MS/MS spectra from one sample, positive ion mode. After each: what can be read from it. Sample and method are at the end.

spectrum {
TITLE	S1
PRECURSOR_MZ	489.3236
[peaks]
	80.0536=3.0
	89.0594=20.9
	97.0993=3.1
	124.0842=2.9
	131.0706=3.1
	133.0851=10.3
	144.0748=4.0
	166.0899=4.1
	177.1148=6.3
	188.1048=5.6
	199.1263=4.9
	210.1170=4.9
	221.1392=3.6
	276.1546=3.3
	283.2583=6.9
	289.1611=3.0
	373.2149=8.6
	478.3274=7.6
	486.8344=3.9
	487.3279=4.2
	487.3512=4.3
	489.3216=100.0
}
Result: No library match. No confident formula. Low-mass fragments fit 131.0706 C6H11O3+, 89.0594 C4H9O2+. Commonly read as 89.0594 (polyethylene glycol unit), though other structures fit. tR 7.4 min.

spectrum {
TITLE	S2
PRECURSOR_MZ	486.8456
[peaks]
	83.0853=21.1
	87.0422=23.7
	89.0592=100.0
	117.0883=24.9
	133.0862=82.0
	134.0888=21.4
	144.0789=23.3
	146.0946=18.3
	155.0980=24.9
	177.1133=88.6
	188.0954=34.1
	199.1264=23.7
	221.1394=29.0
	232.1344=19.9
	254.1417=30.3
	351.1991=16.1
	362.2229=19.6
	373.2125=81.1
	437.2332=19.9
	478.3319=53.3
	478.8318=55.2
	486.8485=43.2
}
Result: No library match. No confident formula. Low-mass fragments fit 89.0592 C4H9O2+, 83.0853 C6H11+. Commonly read as 89.0592 (polyethylene glycol unit), though other structures fit. tR 7.4 min.

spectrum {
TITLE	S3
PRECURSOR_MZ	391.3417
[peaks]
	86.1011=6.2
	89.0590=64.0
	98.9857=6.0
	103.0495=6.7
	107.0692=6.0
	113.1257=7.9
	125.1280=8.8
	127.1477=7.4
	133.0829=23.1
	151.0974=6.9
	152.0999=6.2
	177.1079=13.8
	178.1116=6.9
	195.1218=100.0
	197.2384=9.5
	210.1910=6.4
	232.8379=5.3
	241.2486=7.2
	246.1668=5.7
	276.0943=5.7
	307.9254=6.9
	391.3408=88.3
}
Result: [M+H]+ of C22H46O5; a weak lead is 2-[2-[2-(2-tetradecoxyethoxy)ethoxy]ethoxy]ethanol, CCCCCCCCCCCCCCOCCOCCOCCOCCO or something close to it. A better scan would help confirm this. Estimated probability 0.54. tR 7.4 min.
Assigned peaks: 107.0692 C4H11O3+; 127.1477 C9H19+; 195.1218 C8H19O5+; 391.3408 C22H47O5+ precursor
Ranked candidates for C22H46O5 [M+H]+: 2-[2-[2-(2-tetradecoxyethoxy)ethoxy]ethoxy]ethanol, CCCCCCCCCCCCCCOCCOCCOCCOCCO: 0.54; something else: 0.46

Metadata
Organism or sample type: Homo sapiens
Instrument: maXis impact HD
Sample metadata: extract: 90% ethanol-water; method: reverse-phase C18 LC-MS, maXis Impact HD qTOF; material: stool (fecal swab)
Study: American Gut Phase 1 - Metabolomics
